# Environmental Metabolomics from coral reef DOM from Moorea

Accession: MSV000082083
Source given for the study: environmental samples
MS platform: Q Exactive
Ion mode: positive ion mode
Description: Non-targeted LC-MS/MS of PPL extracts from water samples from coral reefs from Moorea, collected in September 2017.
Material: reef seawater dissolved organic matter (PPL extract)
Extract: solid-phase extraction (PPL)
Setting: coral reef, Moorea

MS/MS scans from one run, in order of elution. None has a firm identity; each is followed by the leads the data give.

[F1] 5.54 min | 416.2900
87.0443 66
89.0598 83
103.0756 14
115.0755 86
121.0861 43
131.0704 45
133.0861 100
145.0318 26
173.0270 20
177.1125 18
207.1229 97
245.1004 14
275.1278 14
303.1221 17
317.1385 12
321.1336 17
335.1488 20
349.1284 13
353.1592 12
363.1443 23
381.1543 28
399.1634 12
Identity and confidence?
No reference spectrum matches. Formula: undetermined. Low-mass fragments fit 133.0861 C6H13O3+, 131.0704 C6H11O3+, 121.0861 C5H13O3+, 115.0755 C6H11O2+, 103.0756 C5H11O2+, 89.0598 C4H9O2+, 87.0443 C4H7O2+. Commonly read as 133.0861 (polyethylene glycol unit), 89.0598 (polyethylene glycol unit), though other structures fit.

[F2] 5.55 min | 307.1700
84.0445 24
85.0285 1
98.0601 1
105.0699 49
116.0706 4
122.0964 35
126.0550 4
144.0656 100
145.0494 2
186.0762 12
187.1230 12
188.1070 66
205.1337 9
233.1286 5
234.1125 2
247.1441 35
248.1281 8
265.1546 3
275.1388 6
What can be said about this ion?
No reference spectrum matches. Formula: undetermined. Low-mass fragments fit 144.0656 C6H10NO3+, 122.0964 C8H12N+, 105.0699 C8H9+, 84.0445 C4H6NO+. Commonly read as 84.0445 (glutamate or glutamine fragment), though other structures fit.

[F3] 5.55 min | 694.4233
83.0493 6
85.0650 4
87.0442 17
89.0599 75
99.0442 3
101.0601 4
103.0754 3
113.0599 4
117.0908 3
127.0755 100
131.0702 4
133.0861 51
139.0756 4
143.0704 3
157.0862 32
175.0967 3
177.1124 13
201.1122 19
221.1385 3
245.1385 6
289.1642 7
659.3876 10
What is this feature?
Ion formula probably C30H64NO16+. Estimated probability 0.75.
Assigned peaks: 83.0493 C5H7O+; 85.0650 C5H9O+; 87.0442 C4H7O2+; 89.0599 C4H9O2+; 113.0599 C6H9O2+; 127.0755 C7H11O2+; 133.0861 C6H13O3+; 157.0862 C8H13O3+; 177.1124 C8H17O4+; 201.1122 C10H17O4+; 245.1385 C12H21O5+; 289.1642 C14H25O6+; 659.3876 C30H59O15+ loss of H2O + NH3

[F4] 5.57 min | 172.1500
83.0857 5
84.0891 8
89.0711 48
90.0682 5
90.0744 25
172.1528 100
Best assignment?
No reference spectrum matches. Formula: undetermined.

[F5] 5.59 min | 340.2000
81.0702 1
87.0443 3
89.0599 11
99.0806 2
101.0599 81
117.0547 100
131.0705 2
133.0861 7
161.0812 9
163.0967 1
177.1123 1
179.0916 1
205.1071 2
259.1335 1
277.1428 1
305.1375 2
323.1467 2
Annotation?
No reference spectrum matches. Formula: undetermined. Low-mass fragments fit 161.0812 C7H13O4+, 133.0861 C6H13O3+, 117.0547 C5H9O3+, 101.0599 C5H9O2+, 89.0599 C4H9O2+.

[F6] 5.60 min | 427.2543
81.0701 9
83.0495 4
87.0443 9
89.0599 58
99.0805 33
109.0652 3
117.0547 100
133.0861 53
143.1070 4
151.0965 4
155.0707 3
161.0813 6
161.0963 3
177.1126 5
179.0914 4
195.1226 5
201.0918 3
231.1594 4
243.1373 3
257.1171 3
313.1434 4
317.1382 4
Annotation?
Ion C19H39O10+, likely [M+H]+ of C19H38O10; structure open. Estimated probability 0.90.
Assigned peaks: 81.0701 C6H9+; 87.0443 C4H7O2+; 89.0599 C4H9O2+; 99.0805 C6H11O+; 117.0547 C5H9O3+; 133.0861 C6H13O3+; 151.0965 C6H15O4+; 161.0813 C7H13O4+; 177.1126 C8H17O4+; 195.1226 C8H19O5+

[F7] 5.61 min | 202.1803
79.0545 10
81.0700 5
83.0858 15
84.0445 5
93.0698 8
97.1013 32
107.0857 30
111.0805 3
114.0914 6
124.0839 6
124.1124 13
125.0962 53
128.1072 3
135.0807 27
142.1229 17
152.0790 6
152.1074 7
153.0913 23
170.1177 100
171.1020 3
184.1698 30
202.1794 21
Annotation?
Composition C11H24NO2+; not identified further. Estimated probability 1.00.
Assigned peaks: 79.0545 C6H7+ loss of C5H17NO2; 81.0700 C6H9+ loss of C5H15NO2; 83.0858 C6H11+ loss of C5H13NO2; 84.0445 C4H6NO+ loss of C7H18O; 93.0698 C7H9+ loss of C4H15NO2; 97.1013 C7H13+ loss of C4H11NO2; 107.0857 C8H11+ loss of C3H13NO2; 114.0914 C6H12NO+ loss of C5H12O; 124.1124 C8H14N+ loss of C3H10O2; 125.0962 C8H13O+ loss of C3H11NO; 142.1229 C8H16NO+ loss of C3H8O; 184.1698 C11H22NO+ loss of H2O; 202.1794 C11H24NO2+ precursor

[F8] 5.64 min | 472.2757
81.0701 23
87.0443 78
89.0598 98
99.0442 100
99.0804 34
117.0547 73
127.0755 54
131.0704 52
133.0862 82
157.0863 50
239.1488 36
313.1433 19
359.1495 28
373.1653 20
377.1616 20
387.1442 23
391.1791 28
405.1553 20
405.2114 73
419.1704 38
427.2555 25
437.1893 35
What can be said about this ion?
Ion C20H42NO11+, likely [M+NH4]+ of C20H38O11; structure open. A better scan would help confirm this. Estimated probability 0.79.
Assigned peaks: 81.0701 C6H9+; 87.0443 C4H7O2+; 89.0598 C4H9O2+; 99.0442 C5H7O2+; 99.0804 C6H11O+; 117.0547 C5H9O3+; 127.0755 C7H11O2+; 131.0704 C6H11O3+; 133.0862 C6H13O3+; 157.0863 C8H13O3+; 239.1488 C10H23O6+; 405.2114 C19H33O9+ loss of CH9NO2; 427.2555 C19H39O10+ loss of CH3NO

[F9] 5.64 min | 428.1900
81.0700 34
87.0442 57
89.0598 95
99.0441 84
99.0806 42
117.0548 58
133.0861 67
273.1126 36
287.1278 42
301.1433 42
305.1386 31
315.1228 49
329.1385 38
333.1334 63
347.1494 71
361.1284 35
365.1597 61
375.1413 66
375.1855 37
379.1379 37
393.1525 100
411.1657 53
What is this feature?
Composition C20H30NO9+; not identified further. Estimated probability 1.00.
Assigned peaks: 81.0700 C6H9+; 87.0442 C4H7O2+; 89.0598 C4H9O2+; 99.0441 C5H7O2+; 99.0806 C6H11O+; 117.0548 C5H9O3+; 133.0861 C6H13O3+; 287.1278 C17H19O4+ loss of C3H11NO5; 301.1433 C18H21O4+ loss of C2H9NO5; 305.1386 C17H21O5+ loss of C3H9NO4; 315.1228 C18H19O5+ loss of C2H11NO4; 329.1385 C19H21O5+ loss of CH9NO4; 333.1334 C18H21O6+ loss of C2H9NO3; 347.1494 C19H23O6+ loss of CH7NO3; 361.1284 C19H21O7+ loss of CH9NO2; 365.1597 C19H25O7+ loss of CH5NO2; 379.1379 C19H23O8+ loss of CH7NO; 411.1657 C20H27O9+ loss of NH3

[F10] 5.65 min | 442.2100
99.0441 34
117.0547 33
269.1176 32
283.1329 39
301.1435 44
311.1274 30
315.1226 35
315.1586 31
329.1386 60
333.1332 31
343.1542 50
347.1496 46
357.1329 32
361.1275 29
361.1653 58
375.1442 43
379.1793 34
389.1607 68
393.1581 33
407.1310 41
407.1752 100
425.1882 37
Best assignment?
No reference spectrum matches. Formula: undetermined. Low-mass fragments fit 117.0547 C5H9O3+, 99.0441 C5H7O2+.

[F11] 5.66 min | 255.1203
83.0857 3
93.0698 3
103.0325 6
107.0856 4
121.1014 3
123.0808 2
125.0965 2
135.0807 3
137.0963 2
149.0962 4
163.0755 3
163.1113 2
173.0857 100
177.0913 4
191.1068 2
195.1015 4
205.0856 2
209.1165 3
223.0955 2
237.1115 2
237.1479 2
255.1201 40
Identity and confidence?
Ion formula probably C11H20NaO5+. A better scan would help confirm this. Some main peaks are unassigned, so the spectrum may be mixed.

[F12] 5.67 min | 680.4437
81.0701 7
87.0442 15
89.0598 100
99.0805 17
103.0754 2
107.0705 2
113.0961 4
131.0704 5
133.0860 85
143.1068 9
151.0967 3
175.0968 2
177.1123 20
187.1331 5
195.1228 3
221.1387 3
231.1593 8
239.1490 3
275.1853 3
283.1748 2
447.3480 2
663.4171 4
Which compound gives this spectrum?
[M+NH4]+ of C30H62O15; a weak lead is OCCOCCOCCOCCOCCOCCOCCCCOCCOCCOCCOCCOCCOCCOCCO or something close to it. Class: Organooxygen compounds. Estimated probability 0.52.
Ranked candidates for C30H62O15 [M+NH4]+: CCOCCOCCOCCOCCOCCOCCOCCOCCOCCOCCOCCOCCOCCOCCO, p=30%; OCCOCCOCCOCCOCCOCCOCCCCOCCOCCOCCOCCOCCOCCOCCO, p=17%; something else, p=53%
Assigned peaks: 81.0701 C6H9+; 87.0442 C4H7O2+; 89.0598 C4H9O2+; 99.0805 C6H11O+; 113.0961 C7H13O+; 131.0704 C6H11O3+; 133.0860 C6H13O3+; 143.1068 C8H15O2+; 177.1123 C8H17O4+; 187.1331 C10H19O3+; 231.1593 C12H23O4+; 663.4171 C30H63O15+ loss of NH3

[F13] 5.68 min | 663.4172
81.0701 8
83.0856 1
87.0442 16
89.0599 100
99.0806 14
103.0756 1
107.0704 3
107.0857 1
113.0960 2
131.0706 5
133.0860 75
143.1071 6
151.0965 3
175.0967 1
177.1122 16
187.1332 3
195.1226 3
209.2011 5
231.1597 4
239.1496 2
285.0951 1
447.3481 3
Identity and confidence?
Ion C30H63O15+, likely [M+H]+ of C30H62O15; structure open. Class: Organooxygen compounds. Estimated probability 0.74.
Assigned peaks: 81.0701 C6H9+; 87.0442 C4H7O2+; 89.0599 C4H9O2+; 99.0806 C6H11O+; 131.0706 C6H11O3+; 133.0860 C6H13O3+; 143.1071 C8H15O2+; 177.1122 C8H17O4+; 231.1597 C12H23O4+

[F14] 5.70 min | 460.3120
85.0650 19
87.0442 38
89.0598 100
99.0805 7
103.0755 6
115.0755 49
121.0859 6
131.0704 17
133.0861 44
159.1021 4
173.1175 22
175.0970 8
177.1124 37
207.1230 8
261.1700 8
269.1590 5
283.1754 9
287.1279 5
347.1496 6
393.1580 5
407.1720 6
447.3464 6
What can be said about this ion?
[M+NH4]+ of C20H42O10; a weak lead is OCCOCCOCCOCCOCCCCOCCOCCOCCOCCO or something close to it. Estimated probability 0.50.
Assigned peaks: 85.0650 C5H9O+; 87.0442 C4H7O2+; 89.0598 C4H9O2+; 99.0805 C6H11O+; 103.0755 C5H11O2+; 115.0755 C6H11O2+; 121.0859 C5H13O3+; 131.0704 C6H11O3+; 133.0861 C6H13O3+; 159.1021 C8H15O3+; 173.1175 C9H17O3+; 175.0970 C8H15O4+; 177.1124 C8H17O4+; 207.1230 C9H19O5+; 269.1590 C11H25O7+ loss of C9H21NO3; 283.1754 C12H27O7+ loss of C8H19NO3

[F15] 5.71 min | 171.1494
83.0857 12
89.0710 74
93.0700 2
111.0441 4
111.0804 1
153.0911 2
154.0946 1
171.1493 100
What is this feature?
Ion C9H19N2O+, likely [M+H]+ of C9H18N2O; structure open. Estimated probability 0.89.
Ranked candidates for C9H18N2O [M+H]+: 3-Cyclohexyl-1,1-dimethylurea, CN(C)C(=O)NC1CCCCC1, p=14%; 1-Cyclohexyl-3-ethylurea, CCNC(=O)NC1CCCCC1, p=5%; something else, p=81%
Assigned peaks: 83.0857 C6H11+ loss of C3H8N2O; 89.0710 C3H9N2O+ loss of C6H10; 171.1493 C9H19N2O+ precursor

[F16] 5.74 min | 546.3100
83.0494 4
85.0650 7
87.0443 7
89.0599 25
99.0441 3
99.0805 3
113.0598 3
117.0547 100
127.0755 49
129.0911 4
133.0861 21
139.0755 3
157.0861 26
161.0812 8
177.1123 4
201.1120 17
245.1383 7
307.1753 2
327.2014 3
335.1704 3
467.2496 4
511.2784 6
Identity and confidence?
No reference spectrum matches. Tentative formulas, best first: C27H48NO8S+, score 0.82. Assuming C27H48NO8S+: fragment formulas: 245.1383 C12H21O5+, 201.1120 C10H17O4+, 161.0812 C7H13O4+, 157.0861 C8H13O3+, 129.0911 C7H13O2+, 127.0755 C7H11O2+, 117.0547 C5H9O3+, 87.0443 C4H7O2+, 85.0650 C5H9O+.

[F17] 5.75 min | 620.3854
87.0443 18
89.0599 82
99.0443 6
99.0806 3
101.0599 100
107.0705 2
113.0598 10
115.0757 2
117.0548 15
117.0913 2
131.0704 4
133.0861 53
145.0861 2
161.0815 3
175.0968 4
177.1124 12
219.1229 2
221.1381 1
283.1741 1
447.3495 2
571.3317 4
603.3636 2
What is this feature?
[M+NH4]+ of C27H54O14; best candidate, uncertain: CCOC(=O)CCOCCOCCOCCOCCOCCOCCOCCOCCOCCOCCOCCO. Estimated probability 0.51.
Ranked candidates for C27H54O14 [M+NH4]+: CCOC(=O)CCOCCOCCOCCOCCOCCOCCOCCOCCOCCOCCOCCO, p=51%; CCC(=O)OCCOCCOCCOCCOCCOCCOCCOCCOCCOCCOCCOCCO (in silico), p=3%; something else, p=46%
Assigned peaks: 87.0443 C4H7O2+; 89.0599 C4H9O2+; 99.0443 C5H7O2+; 101.0599 C5H9O2+; 113.0598 C6H9O2+; 117.0548 C5H9O3+; 131.0704 C6H11O3+; 133.0861 C6H13O3+; 177.1124 C8H17O4+

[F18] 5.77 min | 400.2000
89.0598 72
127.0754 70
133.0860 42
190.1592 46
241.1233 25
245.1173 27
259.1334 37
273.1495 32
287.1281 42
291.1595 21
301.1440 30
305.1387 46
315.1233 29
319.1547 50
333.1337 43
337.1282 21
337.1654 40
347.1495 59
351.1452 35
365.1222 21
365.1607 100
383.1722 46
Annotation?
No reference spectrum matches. Formula: undetermined. Low-mass fragments fit 133.0860 C6H13O3+, 127.0754 C7H11O2+, 89.0598 C4H9O2+. Commonly read as 133.0860 (polyethylene glycol unit), 89.0598 (polyethylene glycol unit), though other structures fit.

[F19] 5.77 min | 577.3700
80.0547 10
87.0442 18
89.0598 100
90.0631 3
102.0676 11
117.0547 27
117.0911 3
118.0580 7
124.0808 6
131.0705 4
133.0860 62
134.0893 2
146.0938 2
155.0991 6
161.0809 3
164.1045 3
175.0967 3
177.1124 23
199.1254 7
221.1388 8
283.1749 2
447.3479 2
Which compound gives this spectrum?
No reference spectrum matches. Tentative formulas, best first: C28H53N2O10+, score 0.35. Low-mass fragments fit 133.0860 C6H13O3+, 117.0547 C5H9O3+, 89.0598 C4H9O2+, 87.0442 C4H7O2+. Commonly read as 133.0860 (polyethylene glycol unit), 89.0598 (polyethylene glycol unit), though other structures fit.

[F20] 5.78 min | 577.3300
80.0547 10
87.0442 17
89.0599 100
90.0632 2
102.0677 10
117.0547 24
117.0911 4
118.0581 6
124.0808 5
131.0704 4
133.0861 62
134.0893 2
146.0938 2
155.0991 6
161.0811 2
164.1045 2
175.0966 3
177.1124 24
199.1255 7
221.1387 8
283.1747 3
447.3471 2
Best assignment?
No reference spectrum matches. Tentative formulas, best first: C32H50O7P+, score 0.24. Low-mass fragments fit 133.0861 C6H13O3+, 117.0547 C5H9O3+, 89.0599 C4H9O2+, 87.0442 C4H7O2+. Commonly read as 133.0861 (polyethylene glycol unit), 89.0599 (polyethylene glycol unit), though other structures fit.

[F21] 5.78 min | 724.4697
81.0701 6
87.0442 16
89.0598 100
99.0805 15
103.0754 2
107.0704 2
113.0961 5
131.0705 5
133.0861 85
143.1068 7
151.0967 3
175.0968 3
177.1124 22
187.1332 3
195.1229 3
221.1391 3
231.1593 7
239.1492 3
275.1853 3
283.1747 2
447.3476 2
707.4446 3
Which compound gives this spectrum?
Ion formula probably C32H70NO16+. Estimated probability 0.59.
Ranked candidates for C32H66O16 [M+NH4]+: OCCOCCOCCOCCOCCOCCOCCOCCCCOCCOCCOCCOCCOCCOCCOCCO (in silico), p=11%; CCOCCOCCOCCOCCOCCOCCOCCOCCOCCOCCOCCOCCOCCOCCOCCO, p=4%; something else, p=85%
Assigned peaks: 81.0701 C6H9+; 87.0442 C4H7O2+; 89.0598 C4H9O2+; 99.0805 C6H11O+; 113.0961 C7H13O+; 131.0705 C6H11O3+; 133.0861 C6H13O3+; 143.1068 C8H15O2+; 177.1124 C8H17O4+; 231.1593 C12H23O4+

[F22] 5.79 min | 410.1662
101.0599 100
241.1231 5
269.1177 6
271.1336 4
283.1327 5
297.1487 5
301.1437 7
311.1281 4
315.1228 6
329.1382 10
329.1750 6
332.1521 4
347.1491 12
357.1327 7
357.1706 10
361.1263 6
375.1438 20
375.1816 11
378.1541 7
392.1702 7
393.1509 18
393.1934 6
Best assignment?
Ion C16H28NO11+, likely [M+NH4]+ of C16H24O11; structure open. Another ion of the same compound would help confirm this. Estimated probability 0.74.
Assigned peaks: 101.0599 C5H9O2+
